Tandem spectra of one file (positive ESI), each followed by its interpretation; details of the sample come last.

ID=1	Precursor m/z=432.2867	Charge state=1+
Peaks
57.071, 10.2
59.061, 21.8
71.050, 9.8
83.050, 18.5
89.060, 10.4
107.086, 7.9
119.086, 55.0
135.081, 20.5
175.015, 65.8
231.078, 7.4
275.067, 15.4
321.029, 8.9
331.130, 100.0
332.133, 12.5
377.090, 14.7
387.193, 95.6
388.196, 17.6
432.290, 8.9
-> By mass alone: 119.086 C9H11+, 107.086 C8H11+, 89.060 C4H9O2+, 83.050 C5H7O+, 71.050 C4H7O+, 59.061 C2H7N2+, 57.071 C4H9+. No formula scored well. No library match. RT = 1.6 min

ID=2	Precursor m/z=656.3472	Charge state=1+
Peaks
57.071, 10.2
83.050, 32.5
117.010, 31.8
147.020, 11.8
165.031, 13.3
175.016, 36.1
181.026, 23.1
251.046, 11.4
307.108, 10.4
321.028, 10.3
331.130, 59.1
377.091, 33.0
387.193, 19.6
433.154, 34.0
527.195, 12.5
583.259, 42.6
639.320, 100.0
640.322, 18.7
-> By mass alone: 83.050 C5H7O+, 57.071 C4H9+. No formula scored well. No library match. RT = 2.2 min

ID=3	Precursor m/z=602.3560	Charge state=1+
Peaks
59.061, 13.3 [C2H7N2+]
166.022, 39.2 [C4H5N3NaO3+]
219.174, 59.0
220.178, 2.9
384.191, 9.7
602.356, 100.0 [C34H49N3NaO5+ (precursor)]
-> [M+Na]+ of C34H49N3O5, probably Cn1c(=O)n(Cc2cc(C(C)(C)C)c(O)c(C(C)(C)C)c2)c(=O)n(Cc2cc(C(C)(C)C)c(O)c(C(C)(C)C)c2)c1=O. Likely class: Benzene and substituted derivatives. RT = 2.3 min.
Ranked candidates for C34H49N3O5 [M+Na]+: 75% Cn1c(=O)n(Cc2cc(C(C)(C)C)c(O)c(C(C)(C)C)c2)c(=O)n(Cc2cc(C(C)(C)C)c(O)c(C(C)(C)C)c2)c1=O | 25% something else

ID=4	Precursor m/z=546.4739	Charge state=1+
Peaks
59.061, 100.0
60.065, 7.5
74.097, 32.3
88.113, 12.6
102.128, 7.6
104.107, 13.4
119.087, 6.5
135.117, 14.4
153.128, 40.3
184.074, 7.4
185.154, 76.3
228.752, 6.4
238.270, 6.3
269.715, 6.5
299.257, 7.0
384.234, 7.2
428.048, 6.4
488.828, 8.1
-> By mass alone: 135.117 C10H15+, 119.087 C9H11+, 104.107 C5H14NO+, 102.128 C6H16N+, 88.113 C5H14N+, 74.097 C4H12N+, 59.061 C2H7N2+. No formula scored well. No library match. RT = 2.8 min

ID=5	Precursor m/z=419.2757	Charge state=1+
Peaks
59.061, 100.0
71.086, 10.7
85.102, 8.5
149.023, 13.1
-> By mass alone: 85.102 C6H13+, 71.086 C5H11+, 59.061 C2H7N2+. Tentative formulas, best first: C20H39N2O7+ (74% of fragment height). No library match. RT = 3.3 min

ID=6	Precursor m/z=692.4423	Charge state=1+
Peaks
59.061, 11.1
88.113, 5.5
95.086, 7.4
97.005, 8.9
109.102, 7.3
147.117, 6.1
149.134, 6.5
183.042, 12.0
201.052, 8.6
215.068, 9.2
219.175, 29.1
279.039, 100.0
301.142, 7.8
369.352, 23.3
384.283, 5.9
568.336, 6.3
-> By mass alone: 149.134 C11H17+, 147.117 C11H15+, 109.102 C8H13+, 95.086 C7H11+, 88.113 C5H14N+, 59.061 C2H7N2+. No formula scored well. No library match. RT = 4.4 min

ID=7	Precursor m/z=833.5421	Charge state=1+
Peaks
163.112, 6.3 [C11H15O+]
179.107, 36.7 [C11H15O2+]
203.143, 6.4 [C14H19O+]
217.159, 13.4 [C15H21O+]
219.174, 100.0 [C15H23O+]
220.178, 9.1
235.169, 23.8 [C15H23O2+]
260.164, 6.8
346.176, 6.6 [C18H24N3O4+]
362.171, 4.2 [C18H24N3O5+]
564.343, 5.2
-> C48H73N4O8+; most likely C48H69N3O8 as [M+NH4]+. No structure assigned. RT = 4.5 min

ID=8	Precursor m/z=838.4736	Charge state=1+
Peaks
59.050, 2.8 [C3H7O+]
59.061, 1.5 [C2H7N2+]
91.936, 1.7
152.007, 3.5
164.007, 2.7
219.175, 11.4 [C15H23O+]
241.157, 3.2
267.714, 1.6
382.175, 2.3 [C16H29KN3O5+]
593.270, 3.5 [C36H42KO5+]
633.339, 10.5 [C40H50KO4+]
675.298, 2.2
838.478, 100.0 [C48H69KN3O7+ (precursor)]
-> Tentative composition C48H69KN3O7+. Another ion of the same compound would help confirm this. RT = 4.5 min

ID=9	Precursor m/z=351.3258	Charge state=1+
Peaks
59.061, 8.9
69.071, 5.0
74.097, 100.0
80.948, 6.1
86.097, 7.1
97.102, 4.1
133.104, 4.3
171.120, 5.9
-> By mass alone: 86.097 C5H12N+, 74.097 C4H12N+, 59.061 C2H7N2+. No formula scored well. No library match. RT = 5.4 min

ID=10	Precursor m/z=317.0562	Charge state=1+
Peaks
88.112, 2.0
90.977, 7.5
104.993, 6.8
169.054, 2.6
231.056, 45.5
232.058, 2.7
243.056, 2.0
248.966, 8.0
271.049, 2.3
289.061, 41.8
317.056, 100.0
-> Precursor loses C3H2O3 to 231.056. Tentative formulas, best first: C10H13N4O6S+ (69% of fragment height). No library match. RT = 5.6 min

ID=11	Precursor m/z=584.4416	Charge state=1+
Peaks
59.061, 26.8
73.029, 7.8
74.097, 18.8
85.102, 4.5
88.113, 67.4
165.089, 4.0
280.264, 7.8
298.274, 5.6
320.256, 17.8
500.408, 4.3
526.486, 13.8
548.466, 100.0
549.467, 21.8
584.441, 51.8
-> Precursor loses HCl to 548.466. By mass alone: 88.113 C5H14N+, 74.097 C4H12N+, 73.029 C3H5O2+, 59.061 C2H7N2+. No formula scored well. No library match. RT = 5.8 min

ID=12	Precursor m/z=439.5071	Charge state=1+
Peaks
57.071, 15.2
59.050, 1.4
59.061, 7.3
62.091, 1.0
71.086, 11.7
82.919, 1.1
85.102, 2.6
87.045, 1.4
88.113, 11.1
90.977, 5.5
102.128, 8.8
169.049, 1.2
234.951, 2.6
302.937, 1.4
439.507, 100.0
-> By mass alone: 102.128 C6H16N+, 88.113 C5H14N+, 87.045 C4H7O2+, 85.102 C6H13+, 71.086 C5H11+, 59.061 C2H7N2+, 59.050 C3H7O+, 57.071 C4H9+. No formula scored well. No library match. RT = 5.9 min

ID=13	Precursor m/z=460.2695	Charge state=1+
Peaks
57.071, 7.4 [C4H9+]
59.061, 45.9
71.086, 6.7 [C5H11+]
85.102, 6.5 [C6H13+]
107.086, 8.4 [C8H11+]
119.086, 100.0 [C9H11+]
135.081, 22.5 [C9H11O+]
149.023, 6.3 [C8H5O3+]
415.213, 18.5 [C24H31O6+]
-> Tentative composition C26H38NO6+. A better scan would help confirm this. RT = 6.7 min

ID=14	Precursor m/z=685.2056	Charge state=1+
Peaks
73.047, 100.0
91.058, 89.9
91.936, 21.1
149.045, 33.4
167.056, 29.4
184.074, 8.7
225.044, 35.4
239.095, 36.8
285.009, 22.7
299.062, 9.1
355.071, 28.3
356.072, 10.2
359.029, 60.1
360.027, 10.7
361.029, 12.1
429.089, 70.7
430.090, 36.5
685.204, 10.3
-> Likely siloxane background ion. RT = 7.3 min

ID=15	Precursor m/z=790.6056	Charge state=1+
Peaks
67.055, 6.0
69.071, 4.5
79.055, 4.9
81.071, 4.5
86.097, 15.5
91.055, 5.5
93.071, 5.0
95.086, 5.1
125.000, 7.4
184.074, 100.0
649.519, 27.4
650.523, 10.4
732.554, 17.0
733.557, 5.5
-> By mass alone: 95.086 C7H11+, 91.055 C7H7+, 86.097 C5H12N+, 67.055 C5H7+. No formula scored well. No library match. RT = 7.3 min

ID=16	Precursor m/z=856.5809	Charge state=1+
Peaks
60.082, 6.5 [C3H10N+]
67.055, 7.9 [C5H7+]
71.074, 12.3
86.097, 93.5 [C5H12N+]
91.055, 10.3 [C7H7+]
109.101, 7.6 [C8H13+]
125.000, 7.7
146.982, 92.0 [C2H5NaO4P+]
153.898, 7.6
184.074, 100.0
221.229, 7.1
292.691, 7.1
365.304, 5.8
673.516, 29.4
721.186, 7.4
784.587, 8.9
856.584, 75.7 [C48H84NNaO8P+ (precursor)]
-> Tentative composition C48H84NNaO8P+. Likely class: Glycerophospholipids. RT = 7.6 min

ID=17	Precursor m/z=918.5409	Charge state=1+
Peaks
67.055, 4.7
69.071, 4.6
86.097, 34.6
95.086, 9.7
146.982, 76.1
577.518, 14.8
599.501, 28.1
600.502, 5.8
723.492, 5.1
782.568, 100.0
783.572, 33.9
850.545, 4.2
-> By mass alone: 95.086 C7H11+, 86.097 C5H12N+. Possible markers: 86.097 (leucine or isoleucine immonium). No formula scored well. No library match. RT = 8.6 min

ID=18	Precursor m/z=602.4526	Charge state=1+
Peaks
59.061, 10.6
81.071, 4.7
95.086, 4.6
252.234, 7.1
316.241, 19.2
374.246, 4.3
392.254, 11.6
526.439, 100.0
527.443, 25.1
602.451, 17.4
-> By mass alone: 59.061 C2H7N2+. Tentative formulas, best first: C35H60N3O5+ (98% of fragment height). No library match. RT = 8.9 min

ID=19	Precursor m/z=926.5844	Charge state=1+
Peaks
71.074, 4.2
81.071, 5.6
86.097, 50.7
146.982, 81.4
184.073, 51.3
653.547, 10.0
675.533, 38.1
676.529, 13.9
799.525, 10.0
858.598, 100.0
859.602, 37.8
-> By mass alone: 86.097 C5H12N+, 81.071 C6H9+. No formula scored well. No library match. RT = 8.9 min

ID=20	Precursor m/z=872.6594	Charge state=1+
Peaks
86.097, 21.4 [C5H12N+]
125.000, 10.4
184.074, 100.0
786.602, 5.2
872.661, 7.0 [C49H92N3NaO6P+ (precursor)]
-> Tentative composition C49H92N3NaO6P+. Another ion of the same compound would help confirm this. RT = 9.1 min

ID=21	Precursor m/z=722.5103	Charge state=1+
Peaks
59.061, 26.6
86.097, 18.0 [C5H12N+]
125.000, 10.4
184.073, 100.0
185.077, 16.3
186.078, 4.0
-> Tentative composition C39H74NNaO7P+. Another ion of the same compound would help confirm this. RT = 9.5 min

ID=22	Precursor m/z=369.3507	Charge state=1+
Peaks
59.061, 26.4
81.071, 5.2 [C6H9+]
83.086, 4.3 [C6H11+]
85.102, 3.2 [C6H13+]
88.113, 7.0
95.086, 4.0 [C7H11+]
109.102, 3.8 [C8H13+]
123.117, 3.8 [C9H15+]
124.087, 4.6
135.116, 9.3 [C10H15+]
147.117, 15.6 [C11H15+]
149.133, 3.6 [C11H17+]
161.133, 14.7 [C12H17+]
175.148, 3.6 [C13H19+]
189.165, 4.2 [C14H21+]
229.195, 4.0 [C17H25+]
265.031, 3.4
369.352, 100.0 [C27H45+ (precursor)]
-> Tentative composition C27H45+. RT = 10.3 min.
Ranked candidates: 5% Cholesterol, CC(C)CCCC(C)C1CCC2C3CC=C4CC(O)CCC4(C)C3CCC12C as [M+H-H2O]+ | 5% Cholesta-3,5-diene, CC(C)CCCC(C)C1CCC2C3CC=C4C=CCCC4(C)C3CCC12C as [M+H]+ | 4% CC(C)CCCC(C)C1CCC2C3CCC4CC(O)CC(O)C4(C)C3CCC12C as [M+H-2H2O]+ | 3% 5alpha-cholestane-5,6beta-diol, CC(C)CCCC(C)C1CCC2C3CC(O)C4(O)CCCCC4(C)C3CCC12C as [M+H-2H2O]+ | 83% something else

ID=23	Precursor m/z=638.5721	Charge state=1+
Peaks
59.061, 36.1
69.071, 7.8 [C5H9+]
74.097, 20.3
81.070, 9.2 [C6H9+]
88.113, 100.0
89.116, 8.0
95.086, 8.2 [C7H11+]
97.102, 4.9 [C7H13+]
229.214, 4.6
289.253, 4.8 [C20H33O+]
350.201, 8.7
352.197, 8.2
358.329, 4.7
409.209, 8.0
410.204, 58.1
445.832, 4.9
602.512, 7.8
621.100, 5.3
-> Tentative composition C39H76NO5+. A better scan would help confirm this. RT = 10.5 min

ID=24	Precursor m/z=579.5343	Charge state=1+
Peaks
57.071, 41.7 [C4H9+]
58.066, 6.2
59.061, 21.7
67.055, 14.6 [C5H7+]
69.071, 4.6 [C5H9+]
71.086, 29.1 [C5H11+]
81.070, 21.7 [C6H9+]
83.086, 8.8 [C6H11+]
85.102, 19.1 [C6H13+]
88.112, 6.6
91.929, 9.4
95.086, 28.1 [C7H11+]
97.102, 7.0 [C7H13+]
109.102, 12.6 [C8H13+]
301.142, 15.7
535.764, 5.6
577.847, 4.3
579.535, 100.0 [C37H71O4+ (precursor)]
-> C37H71O4+; most likely C37H72O5 as [M+H-H2O]+. No structure assigned. Likely class: Glycerolipids. A better scan would help confirm this. RT = 11.4 min

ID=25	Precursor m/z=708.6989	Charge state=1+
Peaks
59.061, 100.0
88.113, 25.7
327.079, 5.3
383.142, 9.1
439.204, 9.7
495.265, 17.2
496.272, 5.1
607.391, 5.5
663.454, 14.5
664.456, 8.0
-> By mass alone: 88.113 C5H14N+, 59.061 C2H7N2+. No formula scored well. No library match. RT = 11.6 min

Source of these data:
Source: Homo sapiens
Material: plasma
Extract: chloroform/methanol (2:1)
Title: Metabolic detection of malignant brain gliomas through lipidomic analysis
